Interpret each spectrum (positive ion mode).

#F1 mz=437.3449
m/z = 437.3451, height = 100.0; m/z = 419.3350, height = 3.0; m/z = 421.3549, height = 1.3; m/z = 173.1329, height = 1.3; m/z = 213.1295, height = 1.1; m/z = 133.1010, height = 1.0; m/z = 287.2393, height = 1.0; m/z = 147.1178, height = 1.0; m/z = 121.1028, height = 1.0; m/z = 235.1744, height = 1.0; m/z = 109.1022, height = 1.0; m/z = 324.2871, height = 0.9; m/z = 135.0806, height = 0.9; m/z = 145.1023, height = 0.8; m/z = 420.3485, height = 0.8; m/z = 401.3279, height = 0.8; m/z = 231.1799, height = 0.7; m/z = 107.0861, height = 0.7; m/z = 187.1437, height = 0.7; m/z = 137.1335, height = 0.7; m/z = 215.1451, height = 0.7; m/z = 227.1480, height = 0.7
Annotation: Tentative composition C30H45O2+. This scan alone may not settle the call. Elutes at 534 s.
Candidates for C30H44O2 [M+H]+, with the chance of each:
CC1(C)CCC2(C)CCC3(C)C(=CC(=O)C4C5(C)C=CC(=O)C(C)(C)C5CCC43C)C2C1 (in silico) (0.10)
CC1CCC2(C)CCC3(C)C(=CC(=O)C4C5(C)C=CC(=O)C(C)(C)C5CCC43C)C2C1C (in silico) (0.08)
CC1(C)CCC2(C)CCC3(C)C(C(=O)C=C4C5(C)C=CC(=O)C(C)(C)C5CCC43C)C2C1 (0.03)
none of these (0.79)
Peaks:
107.0861 = C8H11+
109.1022 = C8H13+
121.1028 = C9H13+
133.1010 = C10H13+
135.0806 = C9H11O+
137.1335 = C10H17+
145.1023 = C11H13+
147.1178 = C11H15+
173.1329 = C13H17+
213.1295 = C15H17O+
215.1451 = C15H19O+
287.2393 = C20H31O+
419.3350 = C30H43O+ (loss of H2O)
437.3451 = C30H45O2+ precursor

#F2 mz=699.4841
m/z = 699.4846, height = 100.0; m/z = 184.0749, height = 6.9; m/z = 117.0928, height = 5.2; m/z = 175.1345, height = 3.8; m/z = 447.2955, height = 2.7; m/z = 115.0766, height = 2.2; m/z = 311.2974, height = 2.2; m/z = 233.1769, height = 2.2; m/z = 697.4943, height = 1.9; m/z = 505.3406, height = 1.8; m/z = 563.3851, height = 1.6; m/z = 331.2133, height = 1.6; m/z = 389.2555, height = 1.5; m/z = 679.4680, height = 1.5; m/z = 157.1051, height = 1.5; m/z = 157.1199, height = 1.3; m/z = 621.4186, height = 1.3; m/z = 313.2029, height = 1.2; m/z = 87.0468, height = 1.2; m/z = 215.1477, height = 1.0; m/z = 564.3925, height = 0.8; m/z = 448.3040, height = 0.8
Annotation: Tentatively the lipid PC 30:4 (C38H68NO8P, [M+H]+). What was isolated is the M+1 isotope of that ion. Elutes at 540 s.

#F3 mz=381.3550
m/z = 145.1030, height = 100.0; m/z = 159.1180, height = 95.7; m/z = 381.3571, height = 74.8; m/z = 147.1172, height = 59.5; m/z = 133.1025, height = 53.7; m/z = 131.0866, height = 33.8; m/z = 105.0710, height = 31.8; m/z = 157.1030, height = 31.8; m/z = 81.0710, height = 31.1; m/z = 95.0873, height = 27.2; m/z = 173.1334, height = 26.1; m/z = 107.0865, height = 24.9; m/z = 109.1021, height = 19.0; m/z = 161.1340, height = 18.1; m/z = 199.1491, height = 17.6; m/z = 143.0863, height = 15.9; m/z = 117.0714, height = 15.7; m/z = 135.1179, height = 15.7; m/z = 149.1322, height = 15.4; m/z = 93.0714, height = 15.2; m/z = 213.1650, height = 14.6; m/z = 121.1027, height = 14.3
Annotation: Likely formula C28H48O2 ([M+H-2H2O]+, ion C28H45+). Elutes at 540 s.
Peaks:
81.0710 = C6H9+
93.0714 = C7H9+
95.0873 = C7H11+
105.0710 = C8H9+
107.0865 = C8H11+
109.1021 = C8H13+
117.0714 = C9H9+
121.1027 = C9H13+
131.0866 = C10H11+
133.1025 = C10H13+
135.1179 = C10H15+
143.0863 = C11H11+
145.1030 = C11H13+
147.1172 = C11H15+
149.1322 = C11H17+
157.1030 = C12H13+
159.1180 = C12H15+
161.1340 = C12H17+
173.1334 = C13H17+
199.1491 = C15H19+
213.1650 = C16H21+
381.3571 = C28H45+ precursor

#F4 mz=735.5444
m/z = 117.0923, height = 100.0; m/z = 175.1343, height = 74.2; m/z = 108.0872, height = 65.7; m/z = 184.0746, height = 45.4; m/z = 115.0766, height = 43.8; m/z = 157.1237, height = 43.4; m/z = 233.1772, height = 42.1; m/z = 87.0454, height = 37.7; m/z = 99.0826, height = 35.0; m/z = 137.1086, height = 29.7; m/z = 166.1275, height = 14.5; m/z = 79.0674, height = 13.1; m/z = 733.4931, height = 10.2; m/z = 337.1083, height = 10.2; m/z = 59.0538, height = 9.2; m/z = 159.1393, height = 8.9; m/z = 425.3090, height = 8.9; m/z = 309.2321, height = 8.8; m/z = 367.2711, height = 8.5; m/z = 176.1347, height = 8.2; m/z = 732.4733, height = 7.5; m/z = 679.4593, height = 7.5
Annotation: Tentative composition C42H76N2O6P+. This scan alone may not settle the call. Elutes at 565 s.
Peaks:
87.0454 = C4H7O2+
99.0826 = C6H11O+
115.0766 = C6H11O2+
117.0923 = C6H13O2+
157.1237 = C9H17O2+
159.1393 = C9H19O2+
175.1343 = C9H19O3+
367.2711 = C17H40N2O4P+

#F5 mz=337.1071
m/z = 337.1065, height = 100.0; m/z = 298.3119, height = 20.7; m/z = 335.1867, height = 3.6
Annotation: Tentative composition C18H18NaO5+. This scan alone may not settle the call. Elutes at 546 s.

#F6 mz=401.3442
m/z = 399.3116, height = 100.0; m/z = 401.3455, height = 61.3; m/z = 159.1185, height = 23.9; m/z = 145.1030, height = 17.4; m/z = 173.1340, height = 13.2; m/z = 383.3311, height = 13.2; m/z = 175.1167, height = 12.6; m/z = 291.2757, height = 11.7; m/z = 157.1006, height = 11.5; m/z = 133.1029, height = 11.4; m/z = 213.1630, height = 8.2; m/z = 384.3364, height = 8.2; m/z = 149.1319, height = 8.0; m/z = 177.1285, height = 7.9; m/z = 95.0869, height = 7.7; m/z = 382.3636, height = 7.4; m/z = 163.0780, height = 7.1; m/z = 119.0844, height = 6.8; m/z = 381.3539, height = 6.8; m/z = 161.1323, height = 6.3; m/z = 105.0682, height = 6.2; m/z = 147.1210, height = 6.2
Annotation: Tentative composition C27H45O2+. This scan alone may not settle the call. Elutes at 539 s.

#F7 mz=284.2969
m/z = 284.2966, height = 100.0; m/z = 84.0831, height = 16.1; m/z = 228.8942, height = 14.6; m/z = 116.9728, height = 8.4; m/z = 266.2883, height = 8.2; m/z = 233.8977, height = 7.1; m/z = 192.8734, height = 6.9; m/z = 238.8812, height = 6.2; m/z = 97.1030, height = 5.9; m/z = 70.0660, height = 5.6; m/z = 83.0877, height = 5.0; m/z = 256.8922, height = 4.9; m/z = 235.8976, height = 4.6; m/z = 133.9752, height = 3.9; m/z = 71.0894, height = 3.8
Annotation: Tentative composition C18H38NO+. Elutes at 558 s.

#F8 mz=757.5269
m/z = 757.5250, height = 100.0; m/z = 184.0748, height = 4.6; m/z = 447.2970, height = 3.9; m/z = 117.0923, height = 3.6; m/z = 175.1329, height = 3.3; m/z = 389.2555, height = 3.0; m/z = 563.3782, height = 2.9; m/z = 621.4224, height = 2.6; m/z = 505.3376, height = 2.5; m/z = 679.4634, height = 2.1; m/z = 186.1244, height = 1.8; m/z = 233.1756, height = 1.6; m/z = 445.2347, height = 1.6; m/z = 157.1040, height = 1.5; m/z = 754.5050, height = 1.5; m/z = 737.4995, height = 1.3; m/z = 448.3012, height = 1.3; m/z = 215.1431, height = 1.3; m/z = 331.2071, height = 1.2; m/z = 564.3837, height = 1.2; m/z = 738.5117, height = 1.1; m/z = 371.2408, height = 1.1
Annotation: Tentative composition C42H75N2NaO6P+. This ion alone may not settle the call. Elutes at 563 s.
Peaks:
117.0923 = C6H13O2+
175.1329 = C9H19O3+
186.1244 = C11H17NNa+
757.5250 = C42H75N2NaO6P+ precursor

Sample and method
Organism: Homo sapiens
MS platform: maXis
Preparation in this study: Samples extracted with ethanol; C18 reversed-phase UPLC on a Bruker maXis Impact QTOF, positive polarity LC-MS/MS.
Clinical group: healthy late preterm infant
Method: C18 RP-UPLC maXis Impact positive mode
Material: feces
